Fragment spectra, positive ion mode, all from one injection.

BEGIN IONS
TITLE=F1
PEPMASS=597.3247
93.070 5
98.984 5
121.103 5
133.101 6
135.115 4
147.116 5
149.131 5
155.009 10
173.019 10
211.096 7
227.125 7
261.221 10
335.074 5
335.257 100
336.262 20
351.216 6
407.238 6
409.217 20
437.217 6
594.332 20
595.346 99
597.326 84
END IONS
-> Small ions: 147.116 C11H15+, 133.101 C10H13+, 93.070 C7H9+. Formula: undetermined. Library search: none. Elutes at 376 s.

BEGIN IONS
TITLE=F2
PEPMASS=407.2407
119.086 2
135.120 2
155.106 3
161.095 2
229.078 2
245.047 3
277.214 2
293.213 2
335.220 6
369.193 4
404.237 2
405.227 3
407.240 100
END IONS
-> Best ion formula, uncertain: C21H36NaO6+. Elutes at 387 s.

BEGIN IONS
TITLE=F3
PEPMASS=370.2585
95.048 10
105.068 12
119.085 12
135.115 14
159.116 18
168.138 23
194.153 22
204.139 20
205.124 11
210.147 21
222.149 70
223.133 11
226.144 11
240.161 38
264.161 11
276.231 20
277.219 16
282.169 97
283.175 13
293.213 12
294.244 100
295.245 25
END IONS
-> Ranked ion formulas (unconfirmed): C20H36NO5+, score 0.64. If C20H36NO5+: fragments: 294.244 C18H32NO2+, 282.169 C15H24NO4+, 276.231 C18H30NO+, 226.144 C12H20NO3+, 223.133 C13H19O3+, 222.149 C13H20NO2+, 194.153 C12H20NO+, 168.138 C10H18NO+, 159.116 C12H15+, 119.085 C9H11+, 95.048 C6H7O+. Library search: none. Elutes at 394 s.

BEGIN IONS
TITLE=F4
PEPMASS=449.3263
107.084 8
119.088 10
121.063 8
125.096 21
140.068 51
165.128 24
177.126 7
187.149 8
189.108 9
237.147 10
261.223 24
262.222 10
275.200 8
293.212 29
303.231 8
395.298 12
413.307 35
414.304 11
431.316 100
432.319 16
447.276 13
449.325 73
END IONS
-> Best ion formula, uncertain: C27H45O5+. Elutes at 407 s.

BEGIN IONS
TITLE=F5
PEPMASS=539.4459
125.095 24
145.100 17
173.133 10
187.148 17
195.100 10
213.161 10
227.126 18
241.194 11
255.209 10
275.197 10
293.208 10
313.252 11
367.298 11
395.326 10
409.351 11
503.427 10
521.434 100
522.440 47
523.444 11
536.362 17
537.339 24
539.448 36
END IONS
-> Best ion formula, uncertain: C36H59O3+. Elutes at 425 s.
Assigned peaks: 125.095: C8H13O+; 145.100: C11H13+; 173.133: C13H17+; 187.148: C14H19+; 241.194: C18H25+; 313.252: C22H33O+; 521.434: C36H57O2+ loss of H2O; 539.448: precursor

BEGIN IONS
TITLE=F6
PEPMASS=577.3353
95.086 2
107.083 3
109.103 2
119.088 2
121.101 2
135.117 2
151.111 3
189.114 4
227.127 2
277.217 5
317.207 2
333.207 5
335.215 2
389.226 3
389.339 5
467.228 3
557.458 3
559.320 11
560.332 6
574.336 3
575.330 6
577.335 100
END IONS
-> Small ions: 135.117 C10H15+, 121.101 C9H13+, 95.086 C7H11+. Formula: undetermined. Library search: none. Elutes at 440 s.

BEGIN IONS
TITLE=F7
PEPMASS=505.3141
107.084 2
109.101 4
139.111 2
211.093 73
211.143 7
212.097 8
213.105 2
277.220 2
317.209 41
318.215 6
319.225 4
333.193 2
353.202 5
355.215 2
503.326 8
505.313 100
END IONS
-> Best ion formula, uncertain: C27H46NaO7+. Elutes at 452 s.
Assigned peaks: 109.101: C8H13+; 211.093: C9H16NaO4+; 317.209: C18H30NaO3+ loss of C9H16O4; 319.225: C18H32NaO3+ loss of C9H14O4; 505.313: precursor

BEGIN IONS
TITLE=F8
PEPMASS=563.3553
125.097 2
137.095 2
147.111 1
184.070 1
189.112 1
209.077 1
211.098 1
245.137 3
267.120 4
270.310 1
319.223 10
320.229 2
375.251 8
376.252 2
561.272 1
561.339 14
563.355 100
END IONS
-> Best ion formula, uncertain: C30H52NaO8+. Elutes at 478 s.
Assigned peaks: 137.095: C9H13O+; 189.112: C9H17O4+; 245.137: C12H21O5+; 267.120: C12H20NaO5+; 319.223: C18H32NaO3+; 563.355: precursor

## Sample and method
Source given for the study: food metagenome
Instrument: maXis
Setting: solid material, frozen
Material: Grain_mixtures_zoo_foods_soy_base
Food category: food_source_complex
Extract: ethanol-water (19:1)
Method: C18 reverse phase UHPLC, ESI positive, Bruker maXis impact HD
Data set: GFOP - Food - Beverage - Data set 1
Keywords: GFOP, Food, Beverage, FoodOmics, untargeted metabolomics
